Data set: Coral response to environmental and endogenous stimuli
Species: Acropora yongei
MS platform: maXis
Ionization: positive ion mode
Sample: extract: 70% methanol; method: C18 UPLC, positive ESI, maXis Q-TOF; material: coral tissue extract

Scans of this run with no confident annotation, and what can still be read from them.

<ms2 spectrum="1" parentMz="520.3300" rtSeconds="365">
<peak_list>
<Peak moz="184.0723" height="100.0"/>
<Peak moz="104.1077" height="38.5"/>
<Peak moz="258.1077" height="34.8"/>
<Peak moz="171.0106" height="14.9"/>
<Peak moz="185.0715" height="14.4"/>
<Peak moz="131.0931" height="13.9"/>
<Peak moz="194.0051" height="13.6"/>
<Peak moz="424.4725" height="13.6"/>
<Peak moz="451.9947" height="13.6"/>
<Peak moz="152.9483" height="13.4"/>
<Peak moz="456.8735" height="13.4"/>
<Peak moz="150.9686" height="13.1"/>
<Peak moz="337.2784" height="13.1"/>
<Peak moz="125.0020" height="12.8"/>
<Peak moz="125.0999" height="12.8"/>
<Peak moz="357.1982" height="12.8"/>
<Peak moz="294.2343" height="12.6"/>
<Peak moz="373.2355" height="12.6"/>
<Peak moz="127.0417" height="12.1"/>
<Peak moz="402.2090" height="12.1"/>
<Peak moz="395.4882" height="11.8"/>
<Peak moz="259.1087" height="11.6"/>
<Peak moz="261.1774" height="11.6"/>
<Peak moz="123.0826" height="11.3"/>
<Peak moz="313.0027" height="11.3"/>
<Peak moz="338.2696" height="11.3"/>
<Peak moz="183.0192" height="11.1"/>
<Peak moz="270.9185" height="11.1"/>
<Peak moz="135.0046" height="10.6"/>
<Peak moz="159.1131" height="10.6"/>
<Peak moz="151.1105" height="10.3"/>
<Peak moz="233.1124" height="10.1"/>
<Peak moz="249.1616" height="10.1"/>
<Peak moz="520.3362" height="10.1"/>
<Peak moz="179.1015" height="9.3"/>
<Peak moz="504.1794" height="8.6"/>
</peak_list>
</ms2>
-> Best ion formula, uncertain: C24H50NNaO7P+. What was isolated is the M+2 isotope of that ion.

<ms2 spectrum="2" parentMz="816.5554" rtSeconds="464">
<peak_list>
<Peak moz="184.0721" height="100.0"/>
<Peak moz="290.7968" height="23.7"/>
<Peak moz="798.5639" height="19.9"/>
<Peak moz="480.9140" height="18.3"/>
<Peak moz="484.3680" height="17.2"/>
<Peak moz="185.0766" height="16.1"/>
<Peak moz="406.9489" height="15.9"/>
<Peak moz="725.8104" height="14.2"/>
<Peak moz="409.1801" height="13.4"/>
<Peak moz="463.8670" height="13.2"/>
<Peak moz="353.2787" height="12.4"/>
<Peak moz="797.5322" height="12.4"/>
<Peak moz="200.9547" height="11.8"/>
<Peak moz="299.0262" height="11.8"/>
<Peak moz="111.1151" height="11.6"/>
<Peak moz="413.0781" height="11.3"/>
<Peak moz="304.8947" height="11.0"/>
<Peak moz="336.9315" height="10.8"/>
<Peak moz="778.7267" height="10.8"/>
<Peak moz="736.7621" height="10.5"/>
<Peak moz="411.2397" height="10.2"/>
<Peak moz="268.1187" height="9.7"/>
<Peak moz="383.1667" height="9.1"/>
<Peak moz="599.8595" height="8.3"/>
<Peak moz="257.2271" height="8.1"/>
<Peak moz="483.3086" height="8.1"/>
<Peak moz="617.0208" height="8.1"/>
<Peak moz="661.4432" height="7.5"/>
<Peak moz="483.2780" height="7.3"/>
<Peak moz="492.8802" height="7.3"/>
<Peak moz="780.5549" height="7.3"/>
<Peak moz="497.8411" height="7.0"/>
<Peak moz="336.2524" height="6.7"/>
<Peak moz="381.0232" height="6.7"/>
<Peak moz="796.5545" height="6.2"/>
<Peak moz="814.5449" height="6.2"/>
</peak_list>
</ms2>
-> Best ion formula, uncertain: C47H79NO8P+.

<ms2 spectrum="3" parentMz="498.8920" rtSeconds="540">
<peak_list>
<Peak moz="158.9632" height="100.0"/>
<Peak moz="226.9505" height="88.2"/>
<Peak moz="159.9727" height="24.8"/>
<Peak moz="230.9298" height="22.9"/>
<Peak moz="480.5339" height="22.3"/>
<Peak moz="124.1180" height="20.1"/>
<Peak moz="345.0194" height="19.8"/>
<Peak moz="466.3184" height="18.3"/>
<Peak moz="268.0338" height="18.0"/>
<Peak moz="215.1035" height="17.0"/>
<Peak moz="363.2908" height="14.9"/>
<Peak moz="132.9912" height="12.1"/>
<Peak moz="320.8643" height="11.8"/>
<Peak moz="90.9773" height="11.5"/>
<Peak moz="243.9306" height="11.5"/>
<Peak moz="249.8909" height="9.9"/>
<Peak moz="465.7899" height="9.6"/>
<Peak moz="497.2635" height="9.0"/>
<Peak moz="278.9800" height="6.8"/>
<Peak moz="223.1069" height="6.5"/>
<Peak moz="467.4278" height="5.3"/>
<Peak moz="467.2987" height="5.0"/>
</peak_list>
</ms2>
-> Reads as inorganic or metal-containing ion. A better scan would help confirm this.
